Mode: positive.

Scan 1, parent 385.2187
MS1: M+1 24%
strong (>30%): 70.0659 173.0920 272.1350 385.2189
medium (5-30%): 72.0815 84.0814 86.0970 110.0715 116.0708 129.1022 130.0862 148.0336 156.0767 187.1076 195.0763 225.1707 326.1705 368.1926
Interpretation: Precursor loses NH3 to 368.1926. Small ions: 173.0920 C7H13N2O3+, 156.0767 C6H10N3O2+, 116.0708 C5H10NO2+, 86.0970 C5H12N+, 84.0814 C5H10N+, 72.0815 C4H10N+, 70.0659 C4H8N+. Commonly read as 86.0970 (leucine or isoleucine immonium), 84.0814 (lysine or pipecolate immonium), 70.0659 (proline immonium), though other structures fit. Candidate ion formulas, none certain: C16H29N6O5+ (score 0.49, explains 93%). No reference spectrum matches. Eluted at 454 s. CE 30.

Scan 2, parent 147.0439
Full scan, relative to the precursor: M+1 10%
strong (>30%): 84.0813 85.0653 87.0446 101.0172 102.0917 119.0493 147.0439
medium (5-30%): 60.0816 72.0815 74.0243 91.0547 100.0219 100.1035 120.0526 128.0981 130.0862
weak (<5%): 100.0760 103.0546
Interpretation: Precursor loses CO to 119.0493. Small ions: 91.0547 C7H7+, 85.0653 C5H9O+, 84.0813 C5H10N+, 72.0815 C4H10N+. Commonly read as 84.0813 (lysine or pipecolate immonium), though other structures fit. No formula scored well. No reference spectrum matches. Eluted at 455 s. CE 30.

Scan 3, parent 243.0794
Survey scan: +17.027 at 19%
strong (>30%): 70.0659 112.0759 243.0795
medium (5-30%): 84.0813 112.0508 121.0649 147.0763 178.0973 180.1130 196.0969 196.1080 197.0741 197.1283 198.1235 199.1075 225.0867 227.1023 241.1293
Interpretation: Ion formula probably C10H15N2O3S+. Class: Carboxylic acids and derivatives. Eluted at 456 s. CE 30.
Peaks:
- m/z 243.0795 C10H15N2O3S+ (precursor)
- m/z 199.1075 C9H15N2O3+ loss of CS
- m/z 197.0741 C9H13N2OS+ loss of CH2O2
- m/z 196.0969 C10H14NO3+ loss of HNS
- m/z 147.0763 C5H11N2O3+ loss of C5H4S
- m/z 121.0649 C8H9O+
- m/z 112.0759 C6H10NO+
- m/z 84.0813 C5H10N+
- m/z 70.0659 C4H8N+

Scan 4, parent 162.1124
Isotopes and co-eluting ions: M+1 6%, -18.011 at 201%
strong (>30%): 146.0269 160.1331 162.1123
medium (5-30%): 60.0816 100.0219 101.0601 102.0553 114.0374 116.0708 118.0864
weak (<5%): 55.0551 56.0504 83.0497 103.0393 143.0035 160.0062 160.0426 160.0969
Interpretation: Composition C7H16NO3+; not identified further. Much of the strong signal is not assigned to this ion. Eluted at 456 s. CE 30.

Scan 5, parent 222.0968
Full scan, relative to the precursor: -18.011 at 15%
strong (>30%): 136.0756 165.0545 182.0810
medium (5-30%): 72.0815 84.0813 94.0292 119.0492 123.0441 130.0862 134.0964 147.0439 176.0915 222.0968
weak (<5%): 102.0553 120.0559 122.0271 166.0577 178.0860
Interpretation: Likely formula C8H15NO6 ([M+H]+, ion C8H16NO6+). Eluted at 456 s. CE 30.

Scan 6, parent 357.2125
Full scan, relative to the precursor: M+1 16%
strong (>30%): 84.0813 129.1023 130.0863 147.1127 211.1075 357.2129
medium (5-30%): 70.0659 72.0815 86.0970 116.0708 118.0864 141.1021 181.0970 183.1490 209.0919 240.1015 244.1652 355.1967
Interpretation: Likely formula C16H28N4O5 ([M+H]+, ion C16H29N4O5+). Eluted at 457 s. CE 30.
Peaks:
- m/z 357.2129 C16H29N4O5+ (precursor)
- m/z 244.1652 C11H22N3O3+
- m/z 211.1075 C10H15N2O3+
- m/z 209.0919 C10H13N2O3+
- m/z 183.1490 C10H19N2O+
- m/z 181.0970 C9H13N2O2+
- m/z 147.1127 C6H15N2O2+
- m/z 141.1021 C7H13N2O+
- m/z 130.0863 C6H12NO2+
- m/z 129.1023 C6H13N2O+
- m/z 118.0864 C5H12NO2+
- m/z 116.0708 C5H10NO2+
- m/z 86.0970 C5H12N+
- m/z 84.0813 C5H10N+
- m/z 72.0815 C4H10N+
- m/z 70.0659 C4H8N+

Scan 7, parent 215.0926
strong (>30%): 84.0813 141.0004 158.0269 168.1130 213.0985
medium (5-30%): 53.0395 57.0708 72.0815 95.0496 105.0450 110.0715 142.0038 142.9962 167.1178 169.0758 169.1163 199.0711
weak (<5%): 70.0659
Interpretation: Small ions: 105.0450 C6H5N2+, 95.0496 C6H7O+, 84.0813 C5H10N+, 72.0815 C4H10N+, 57.0708 C4H9+, 53.0395 C4H5+. Commonly read as 84.0813 (lysine or pipecolate immonium), though other structures fit. No formula scored well. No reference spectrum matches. The spectrum may be mixed. Eluted at 457 s. CE 30.

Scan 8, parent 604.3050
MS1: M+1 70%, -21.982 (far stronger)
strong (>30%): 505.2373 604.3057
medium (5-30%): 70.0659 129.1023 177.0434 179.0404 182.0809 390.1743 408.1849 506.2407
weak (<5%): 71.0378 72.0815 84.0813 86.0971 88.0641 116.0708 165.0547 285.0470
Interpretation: Small ions: 116.0708 C5H10NO2+, 86.0971 C5H12N+, 84.0813 C5H10N+, 72.0815 C4H10N+, 70.0659 C4H8N+. Commonly read as 70.0659 (proline immonium), though other structures fit. No formula scored well. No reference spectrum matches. Eluted at 457 s. CE 30.

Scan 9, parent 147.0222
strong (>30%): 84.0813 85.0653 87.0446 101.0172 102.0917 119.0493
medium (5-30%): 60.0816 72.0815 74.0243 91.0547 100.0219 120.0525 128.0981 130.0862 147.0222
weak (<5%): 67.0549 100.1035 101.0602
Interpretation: Precursor loses CH2O2 to 101.0172. Small ions: 87.0446 C4H7O2+, 74.0243 C2H4NO2+. No formula scored well. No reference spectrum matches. The spectrum may be mixed. Eluted at 458 s. CE 30.

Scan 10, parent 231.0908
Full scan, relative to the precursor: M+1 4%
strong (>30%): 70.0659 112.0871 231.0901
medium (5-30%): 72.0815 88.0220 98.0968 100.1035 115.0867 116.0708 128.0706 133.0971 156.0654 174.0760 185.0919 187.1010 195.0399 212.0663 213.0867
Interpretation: Small ions: 116.0708 C5H10NO2+, 115.0867 C5H11N2O+, 98.0968 C6H12N+, 72.0815 C4H10N+, 70.0659 C4H8N+. Commonly read as 70.0659 (proline immonium), though other structures fit. Candidate ion formulas, none certain: C8H15N4O2S+ (score 0.09, explains 69%). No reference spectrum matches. Eluted at 459 s. CE 30.

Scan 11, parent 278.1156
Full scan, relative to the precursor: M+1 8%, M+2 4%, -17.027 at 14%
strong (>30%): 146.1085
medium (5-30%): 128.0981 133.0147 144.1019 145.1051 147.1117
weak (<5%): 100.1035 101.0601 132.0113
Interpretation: Candidate ion formulas, none certain: C11H21NO5P+ (score 0.69, explains 50%). Top candidate: [M+H]+ of C11H20NO5P. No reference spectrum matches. Eluted at 460 s. CE 30.

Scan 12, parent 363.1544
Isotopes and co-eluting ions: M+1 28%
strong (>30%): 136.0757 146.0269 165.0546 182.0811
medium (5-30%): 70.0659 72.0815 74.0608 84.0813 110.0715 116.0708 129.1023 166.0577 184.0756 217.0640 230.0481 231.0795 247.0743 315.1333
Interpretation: Ion formula probably C18H23N2O6+. This ion alone may not settle the call. Eluted at 460 s. CE 30.
Peaks:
- m/z 315.1333 C17H19N2O4+ loss of CH4O2
- m/z 247.0743 C17H11O2+
- m/z 217.0640 C16H9O+
- m/z 184.0756 C12H10NO+
- m/z 182.0811 C9H12NO3+
- m/z 165.0546 C9H9O3+
- m/z 136.0757 C8H10NO+
- m/z 129.1023 C6H13N2O+
- m/z 116.0708 C5H10NO2+
- m/z 84.0813 C5H10N+
- m/z 74.0608 C3H8NO+
- m/z 72.0815 C4H10N+
- m/z 70.0659 C4H8N+

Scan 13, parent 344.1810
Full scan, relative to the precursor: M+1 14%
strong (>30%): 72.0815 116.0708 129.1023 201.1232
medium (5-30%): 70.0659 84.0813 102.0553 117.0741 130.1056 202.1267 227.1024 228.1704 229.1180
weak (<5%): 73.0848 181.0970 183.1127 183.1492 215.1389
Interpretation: [M+H]+ of C15H25N3O6; a weak lead is Glu-Val-Pro, CC(C)C(NC(=O)C(N)CCC(=O)O)C(=O)N1CCCC1C(=O)O or something close to it. Class: Carboxylic acids and derivatives. Eluted at 461 s. CE 30.
Ranked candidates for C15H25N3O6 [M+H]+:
- Glu-Val-Pro, CC(C)C(NC(=O)C(N)CCC(=O)O)C(=O)N1CCCC1C(=O)O, p=0.24
- something else, p=0.76
Peaks:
- m/z 229.1180 C10H17N2O4+
- m/z 228.1704 C11H22N3O2+
- m/z 227.1024 C10H15N2O4+
- m/z 201.1232 C9H17N2O3+
- m/z 183.1492 C10H19N2O+
- m/z 129.1023 C6H13N2O+
- m/z 116.0708 C5H10NO2+
- m/z 102.0553 C4H8NO2+
- m/z 84.0813 C5H10N+
- m/z 72.0815 C4H10N+
- m/z 70.0659 C4H8N+

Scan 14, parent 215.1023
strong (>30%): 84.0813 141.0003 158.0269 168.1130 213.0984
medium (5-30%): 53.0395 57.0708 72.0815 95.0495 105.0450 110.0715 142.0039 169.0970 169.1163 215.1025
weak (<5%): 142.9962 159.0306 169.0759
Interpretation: Ion formula probably C9H15N2O4+. The call may need more than this one scan. Much of the strong signal is not assigned to this ion. The spectrum may be mixed. Eluted at 461 s. CE 30.

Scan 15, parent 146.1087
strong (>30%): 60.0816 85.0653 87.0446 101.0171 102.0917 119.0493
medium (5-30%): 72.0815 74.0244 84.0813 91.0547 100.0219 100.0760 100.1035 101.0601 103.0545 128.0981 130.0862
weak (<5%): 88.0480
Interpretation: Small ions: 103.0545 C8H7+, 91.0547 C7H7+. No formula scored well. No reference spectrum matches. The spectrum may be mixed. Eluted at 462 s. CE 30.

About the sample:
Source: Mus musculus gut microbiota
Acquired on: Thermo Q Exactive Orbitrap
Time: 24 h
Material: culture medium of fecal microbiota
Method: HILIC positive mode
Treatment: 13C-cellulose
Dose: 4 g/L
Sample: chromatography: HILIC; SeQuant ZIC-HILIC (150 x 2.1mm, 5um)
Study: Analysis of metabolites in gut microbioal culture media and microbial cells
Repository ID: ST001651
